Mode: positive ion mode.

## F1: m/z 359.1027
261.126 -- 100 <C11H21N2O3S+ (piece *CC(C)(C)C(O)C(=O)NCCC(=O)NCCS)>
72.045 -- 19 <C3H6NO+>
88.022 -- 19 <C3H6NS+>
132.048 -- 18 <C5H10NOS+ (piece *CCC(=O)NCCS)>
142.086 -- 13 <C7H12NO2+>
159.059 -- 8 <C6H11N2OS+>
359.103 -- 7 <C11H24N2O7PS+ (precursor)>
99.056 -- 7 <C4H7N2O+>
184.097 -- 7 <C9H14NO3+>
243.116 -- 5
124.076 -- 5 <C7H10NO+>
61.011 -- 5 <C2H5S+>
114.037 -- 4 <C5H8NS+>
85.065 -- 4
175.054 -- 3
130.086 -- 3
113.060 -- 3
141.066 -- 2
183.042 -- 2
Call: Likely Phosphopantetheine, CC(C)(COP(=O)(O)O)C(O)C(=O)NCCC(=O)NCCS (C11H23N2O7PS, [M+H]+). Retention time: 0.5 min.
Ranked candidates for C11H23N2O7PS [M+H]+: Phosphopantetheine, CC(C)(COP(=O)(O)O)C(O)C(=O)NCCC(=O)NCCS (0.80) | something else (0.20)

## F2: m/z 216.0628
62.061 -- 100 <C2H8NO+>
98.984 -- 37 <H4O4P+>
216.065 -- 35 <C5H15NO6P+ (precursor)>
198.052 -- 31 <C5H13NO5P+ (H2O lost)>
173.021 -- 20 <C3H10O6P+ (C2H5N lost)>
142.032 -- 10
84.081 -- 9 <C5H10N+>
70.066 -- 9 <C4H8N+>
170.027 -- 7
58.996 -- 7
80.050 -- 6 <C5H6N+>
84.045 -- 6 <C4H6NO+>
90.948 -- 5
188.038 -- 4
198.112 -- 4
142.051 -- 4
130.050 -- 4
124.016 -- 4
60.045 -- 3
86.990 -- 3
131.974 -- 3
207.105 -- 3
72.081 -- 3
152.110 -- 3
77.105 -- 3
95.050 -- 3
73.909 -- 3
56.965 -- 2
Call: Likely glycerol-3-phosphoethanolamine, NCCOP(=O)(O)OCC(O)CO (C5H14NO6P, [M+H]+). Retention time: 0.4 min.
Ranked candidates for C5H14NO6P [M+H]+: glycerol-3-phosphoethanolamine, NCCOP(=O)(O)OCC(O)CO (0.87) | something else (0.13)

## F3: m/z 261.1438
261.146 -- 100 <C11H21N2O5+ (precursor)>
98.984 -- 45
215.139 -- 45 <C10H19N2O3+ (CH2O2 lost)>
85.029 -- 13 <C4H5O2+>
58.066 -- 7 <C3H8N+>
81.034 -- 7 <C5H5O+>
72.045 -- 7 <C3H6NO+>
100.076 -- 6 <C5H10NO+>
132.048 -- 6
88.022 -- 5
109.029 -- 5 <C6H5O2+>
86.097 -- 5 <C5H12N+>
127.039 -- 4 <C6H7O3+>
97.029 -- 4 <C5H5O2+>
60.081 -- 4 <C3H10N+>
142.086 -- 4 <C7H12NO2+>
145.049 -- 3 <C6H9O4+>
84.081 -- 3 <C5H10N+>
69.034 -- 3 <C4H5O+>
98.060 -- 3 <C5H8NO+>
229.031 -- 3
59.074 -- 2
159.058 -- 2
138.055 -- 2 <C7H8NO2+>
99.056 -- 2
184.097 -- 2
130.086 -- 2
84.045 -- 2
Call: C11H21N2O5+; most likely C11H20N2O5 as [M+H]+. No structure assigned. Class: Carboxylic acids and derivatives. A better scan would help confirm this. Retention time: 0.4 min.
Ranked candidates for C11H20N2O5 [M+H]+: Glu-Leu, CC(C)CC(NC(=O)C(N)CCC(=O)O)C(=O)O (0.33) | something else (0.67)

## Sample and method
Organism: Golden Syrian hamster
Acquired on: Q Exactive Plus
Material: liver
Treatment: antibiotics
Health: uninfected
Method: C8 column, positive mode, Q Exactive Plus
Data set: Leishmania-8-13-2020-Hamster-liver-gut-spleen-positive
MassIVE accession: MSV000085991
